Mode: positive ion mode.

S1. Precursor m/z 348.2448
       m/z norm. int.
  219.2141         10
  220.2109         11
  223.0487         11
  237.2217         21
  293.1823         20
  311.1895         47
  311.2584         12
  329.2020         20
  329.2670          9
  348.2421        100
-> Unassigned. RT 6.8 min.

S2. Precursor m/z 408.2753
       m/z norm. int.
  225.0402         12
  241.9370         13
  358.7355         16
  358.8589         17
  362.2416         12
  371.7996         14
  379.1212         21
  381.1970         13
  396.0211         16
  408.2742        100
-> The ion is C21H39NNaO5+. Another ion of the same compound would help confirm this. Much of the strong signal is not assigned to this ion. RT 6.5 min.

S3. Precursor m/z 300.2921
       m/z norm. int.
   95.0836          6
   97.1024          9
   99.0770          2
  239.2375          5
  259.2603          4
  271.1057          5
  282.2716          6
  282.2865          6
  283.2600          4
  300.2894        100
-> The ion is C18H38NO2+. RT 6.8 min.

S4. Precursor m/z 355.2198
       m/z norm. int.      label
  107.0708        100 C4H11O3+
  108.0774         10
  142.9992          6
  199.0716          8
  254.8804          8
  261.2225         19
  261.8930          8
  265.2487         10
  275.2636         22
  290.1462          6
-> Tentatively 2-(2-dodecoxyethoxy)ethyl hydrogen sulfate, CCCCCCCCCCCCOCCOCCOS(=O)(=O)O or a related isomer (C16H34O6S, [M+H]+). A better scan would help confirm this. RT 6.0 min.
Chance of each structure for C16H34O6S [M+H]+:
  60% 2-(2-dodecoxyethoxy)ethyl hydrogen sulfate, CCCCCCCCCCCCOCCOCCOS(=O)(=O)O
  40% other

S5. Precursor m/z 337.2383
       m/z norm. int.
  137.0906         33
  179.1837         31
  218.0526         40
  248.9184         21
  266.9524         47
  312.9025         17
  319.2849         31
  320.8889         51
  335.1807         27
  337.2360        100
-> Tentative composition C20H33O4+. A better scan would help confirm this. RT 6.4 min.

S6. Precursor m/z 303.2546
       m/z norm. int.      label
   95.0860         12   C7H11+
  109.1031          7   C8H13+
  194.2026          6
  211.2046        100 C14H27O+
  212.2104         19
  283.1569         13
  285.1779          6
  285.2425         72 C17H33O3+
  286.2457         14
  301.1749         12
-> Likely the lipid MG 14:0 (C17H34O4, [M+H]+). A better scan would help confirm this. RT 6.5 min.

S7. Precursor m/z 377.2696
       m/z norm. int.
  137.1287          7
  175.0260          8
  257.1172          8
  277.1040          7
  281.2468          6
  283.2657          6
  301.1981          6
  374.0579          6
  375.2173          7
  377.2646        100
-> Tentative composition C21H38NaO4+. Another ion of the same compound would help confirm this. RT 6.9 min.

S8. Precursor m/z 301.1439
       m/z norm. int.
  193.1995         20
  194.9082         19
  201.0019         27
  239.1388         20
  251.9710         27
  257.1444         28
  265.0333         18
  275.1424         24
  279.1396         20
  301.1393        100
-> Tentative composition C16H22NaO4+. Another ion of the same compound would help confirm this. Much of the strong signal is not assigned to this ion. RT 6.3 min.

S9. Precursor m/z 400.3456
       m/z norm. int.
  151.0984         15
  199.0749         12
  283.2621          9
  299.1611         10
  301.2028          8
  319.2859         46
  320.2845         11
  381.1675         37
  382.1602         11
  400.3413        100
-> Tentative composition C23H46NO4+. A better scan would help confirm this. RT 6.1 min.

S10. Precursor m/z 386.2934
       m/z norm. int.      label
  102.0547         21 C4H8NO2+
  130.0492         45 C5H8NO3+
  130.1606          4  C8H20N+
  148.0611        100 C5H10NO4+
  149.0632          5
  239.2367          8 C16H31O+
  324.3314          5
  368.2827         10 C21H38NO4+
  384.1755          4
  386.2910         55 C21H40NO5+ (precursor)
-> Likely N-Palmitoyl glutamic acid, CCCCCCCCCCCCCCCC(=O)NC(CCC(=O)O)C(=O)O or a close isomer (C21H39NO5, [M+H]+). Class: Carboxylic acids and derivatives. RT 6.5 min.
Chance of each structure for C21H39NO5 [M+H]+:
  84% N-Palmitoyl glutamic acid, CCCCCCCCCCCCCCCC(=O)NC(CCC(=O)O)C(=O)O
  16% other

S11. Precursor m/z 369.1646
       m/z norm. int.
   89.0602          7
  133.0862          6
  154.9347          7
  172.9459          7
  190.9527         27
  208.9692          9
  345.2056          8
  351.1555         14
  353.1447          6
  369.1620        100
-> Neutral losses: H2O to 351.1555. Low-mass fragments fit 89.0602 C4H9O2+. RT 6.2 min.

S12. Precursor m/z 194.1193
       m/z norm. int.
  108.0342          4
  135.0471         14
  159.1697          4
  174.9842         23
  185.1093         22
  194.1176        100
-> Tentative composition C11H16NO2+. A better scan would help confirm this. RT 6.1 min.

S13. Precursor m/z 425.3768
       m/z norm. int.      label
  322.3113        100 C21H40NO+
  323.3155         18
  324.3175          3
  425.3752         29 C25H49N2O3+ (precursor)
-> Tentatively CCCCCCCCC=CCCCCCCCC(=O)NCCC[N+](C)(C)CC(=O)[O-] or a related isomer (C25H48N2O3, [M+H]+). RT 6.0 min.
Chance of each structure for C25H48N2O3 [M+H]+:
  69% CCCCCCCCC=CCCCCCCCC(=O)NCCC[N+](C)(C)CC(=O)[O-]
  31% other

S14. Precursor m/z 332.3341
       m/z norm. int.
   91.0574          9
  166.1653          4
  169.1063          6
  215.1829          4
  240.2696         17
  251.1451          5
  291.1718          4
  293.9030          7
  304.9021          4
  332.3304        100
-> Tentatively Benzyl-dimethyl-tetradecylammonium, CCCCCCCCCCCCCC[N+](C)(C)Cc1ccccc1 or a related isomer (C23H42N, [M]+). RT 6.3 min.

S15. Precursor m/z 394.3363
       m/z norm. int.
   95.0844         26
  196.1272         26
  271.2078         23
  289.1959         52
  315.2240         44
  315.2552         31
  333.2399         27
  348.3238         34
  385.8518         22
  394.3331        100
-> Tentative composition C24H44NO3+. A better scan would help confirm this. Much of the strong signal is not assigned to this ion. RT 6.7 min.

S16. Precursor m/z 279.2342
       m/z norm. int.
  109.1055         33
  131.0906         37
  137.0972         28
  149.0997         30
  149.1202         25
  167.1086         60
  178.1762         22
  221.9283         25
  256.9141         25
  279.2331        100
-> Tentative composition C18H31O2+. A better scan would help confirm this. Much of the strong signal is not assigned to this ion. RT 6.3 min.

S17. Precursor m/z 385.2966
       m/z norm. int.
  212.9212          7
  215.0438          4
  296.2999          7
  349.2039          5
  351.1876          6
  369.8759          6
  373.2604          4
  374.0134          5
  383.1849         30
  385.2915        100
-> The ion is C20H42NaO5+. Another ion of the same compound would help confirm this. RT 6.7 min.

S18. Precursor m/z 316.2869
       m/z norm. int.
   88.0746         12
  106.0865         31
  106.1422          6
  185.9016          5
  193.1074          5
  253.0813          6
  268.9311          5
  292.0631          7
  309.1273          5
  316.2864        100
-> Likely formula C18H37NO3 ([M+H]+, ion C18H38NO3+). RT 5.9 min.

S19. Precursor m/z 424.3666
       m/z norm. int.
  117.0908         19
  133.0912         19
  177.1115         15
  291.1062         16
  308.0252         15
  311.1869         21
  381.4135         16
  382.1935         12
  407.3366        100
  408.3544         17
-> Tentative composition C22H50NO6+. A better scan would help confirm this. Much of the strong signal is not assigned to this ion. RT 6.7 min.

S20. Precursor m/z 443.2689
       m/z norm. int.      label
  107.0718          7 C4H11O3+
  133.0894         12
  177.1132          7 C8H17O4+
  177.1259          7 C12H17O+
  219.1880          6
  269.1691         14
  309.2805         10
  337.6667          6
  363.3137        100 C20H43O5+
  364.3142         21
-> Tentatively CCCCCCCCCCCCOCCOCCOCCOCCOS(=O)(=O)O or a related isomer (C20H42O8S, [M+H]+). A better scan would help confirm this. RT 6.2 min.
Chance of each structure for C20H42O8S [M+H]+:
  53% CCCCCCCCCCCCOCCOCCOCCOCCOS(=O)(=O)O
  47% other

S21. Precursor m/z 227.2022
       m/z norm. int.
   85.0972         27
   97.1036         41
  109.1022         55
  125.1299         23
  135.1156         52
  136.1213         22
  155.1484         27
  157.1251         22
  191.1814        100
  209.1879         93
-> The ion is C14H27O2+. Much of the strong signal is not assigned to this ion. RT 6.5 min.

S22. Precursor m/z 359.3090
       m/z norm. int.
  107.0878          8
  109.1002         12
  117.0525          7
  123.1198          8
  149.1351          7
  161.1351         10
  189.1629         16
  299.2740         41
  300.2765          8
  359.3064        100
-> Not annotated. RT 6.8 min.

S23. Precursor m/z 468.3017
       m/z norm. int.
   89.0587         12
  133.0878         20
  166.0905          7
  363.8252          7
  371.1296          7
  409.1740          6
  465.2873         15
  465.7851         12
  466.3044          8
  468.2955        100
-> Low-mass fragments fit 89.0587 C4H9O2+. RT 6.5 min.

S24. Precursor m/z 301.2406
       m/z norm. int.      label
  121.1019         17   C9H13+
  123.1200         17
  177.1127         16
  191.1822         67
  192.1861         16
  209.1900        100 C14H25O+
  210.1946         26
  227.1987         62 C14H27O2+
  283.2247         77 C17H31O3+
  301.2364         31 C17H33O4+ (precursor)
-> Likely formula C17H32O4 ([M+H]+, ion C17H33O4+). RT 6.1 min.

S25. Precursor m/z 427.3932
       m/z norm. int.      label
   85.0360          2
  121.0647          2
  324.3260        100 C21H42NO+
  325.3310         12
  339.1960          3
  344.0237          2
  372.8398          2
  407.8592          3
  425.2891          3
  427.3914         23 C25H51N2O3+ (precursor)
-> Tentatively carboxymethyl-dimethyl-[3-(octadecanoylamino)propyl]azanium, CCCCCCCCCCCCCCCCCC(=O)NCCC[N+](C)(C)CC(=O)[O-] or a related isomer (C25H50N2O3, [M+H]+). RT 6.5 min.
Chance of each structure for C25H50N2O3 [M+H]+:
  65% carboxymethyl-dimethyl-[3-(octadecanoylamino)propyl]azanium, CCCCCCCCCCCCCCCCCC(=O)NCCC[N+](C)(C)CC(=O)[O-]
  6% CC(C)CCCCCCCCCCCCCCC(=O)NCCC[N+](C)(C)CC(=O)[O-]
  29% other

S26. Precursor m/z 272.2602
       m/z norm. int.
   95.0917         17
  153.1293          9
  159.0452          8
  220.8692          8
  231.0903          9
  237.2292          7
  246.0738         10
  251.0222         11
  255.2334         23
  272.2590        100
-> The ion is C16H34NO2+. A better scan would help confirm this. RT 6.1 min.

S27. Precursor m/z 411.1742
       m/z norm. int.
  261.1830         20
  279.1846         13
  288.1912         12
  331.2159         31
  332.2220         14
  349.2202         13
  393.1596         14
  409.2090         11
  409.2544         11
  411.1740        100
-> Neutral losses: SO3 to 331.2159. Tentative formulas, best first: C23H27N2O3S+ (score 0.27, explains 51%). RT 6.0 min.

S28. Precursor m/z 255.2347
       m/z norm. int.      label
   85.1013         17   C6H13+
   97.0631         15   C6H9O+
  125.0969         12  C8H13O+
  139.1145         27
  149.1329         21
  153.1289         24 C10H17O+
  181.1674         16
  219.2155         31
  237.2202        100 C16H29O+
  255.2355         29
-> The ion is C16H31O2+. A better scan would help confirm this. RT 6.0 min.

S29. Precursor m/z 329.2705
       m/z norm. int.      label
   97.0641         17   C6H9O+
  121.1023         19   C9H13+
  219.2133         57  C16H27+
  220.2244         16
  237.2214        100 C16H29O+
  238.2243         26
  255.2304         31 C16H31O2+
  311.2593         87 C19H35O3+
  312.2609         35
  329.2699         55 C19H37O4+ (precursor)
-> Likely formula C19H36O4 ([M+H]+, ion C19H37O4+). RT 6.7 min.

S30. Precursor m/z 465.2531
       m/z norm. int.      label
  136.9184          7
  158.1181          7
  189.0426          7
  209.2013          5
  227.2026         10 C14H27O2+
  309.2804          6 C18H38NaO2+
  385.2906        100 C20H42NaO5+
  386.2927         44
  387.2993          6
  420.3436          6
-> Likely formula C20H42O8S ([M+Na]+, ion C20H42NaO8S+). A better scan would help confirm this. RT 6.2 min.
Chance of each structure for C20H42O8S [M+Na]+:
  15% CCCCCCCCCCCCOCCOCCOCCOCCOS(=O)(=O)O
  85% other

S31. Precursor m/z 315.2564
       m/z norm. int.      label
  108.0309         28
  109.1144         32
  121.1022         88   C9H13+
  149.0538         29
  205.1962         85  C15H25+
  206.2065         32
  223.2032        100 C15H27O+
  241.2152         39 C15H29O2+
  297.2449         85 C18H33O3+
  315.2537         82 C18H35O4+ (precursor)
-> Tentatively the lipid MG 15:1 (C18H34O4, [M+H]+). A better scan would help confirm this. RT 6.4 min.

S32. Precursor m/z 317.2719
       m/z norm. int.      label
   81.0699         12    C6H9+
   85.0288         13  C4H5O2+
   95.0857         17   C7H11+
  109.1014         32   C8H13+
  137.1349         13
  200.1486         11
  225.2258         40
  226.2230         27
  299.2597        100 C18H35O3+
  300.2619         30
-> Likely formula C18H36O4 ([M+H]+, ion C18H37O4+). RT 6.8 min.

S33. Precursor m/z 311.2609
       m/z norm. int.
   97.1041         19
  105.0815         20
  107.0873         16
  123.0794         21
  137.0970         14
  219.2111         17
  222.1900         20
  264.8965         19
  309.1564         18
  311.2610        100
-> Tentative composition C19H35O3+. Another ion of the same compound would help confirm this. RT 6.7 min.

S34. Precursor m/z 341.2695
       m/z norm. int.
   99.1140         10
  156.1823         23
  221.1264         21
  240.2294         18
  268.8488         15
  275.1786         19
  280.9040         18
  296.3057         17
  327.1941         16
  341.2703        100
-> Tentative composition C18H38NaO4+. Another ion of the same compound would help confirm this. RT 6.7 min.

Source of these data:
Species: Homo sapiens
Instrument: maXis
Study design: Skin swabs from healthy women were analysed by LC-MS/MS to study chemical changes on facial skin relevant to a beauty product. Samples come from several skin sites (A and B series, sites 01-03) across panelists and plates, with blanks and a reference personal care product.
Extract: ethanol-water 1:1
Method: C18 reverse phase, ESI positive, maXis
Clinical group: healthy
Material: facial skin swab
Study: Shiseido skin samples
MassIVE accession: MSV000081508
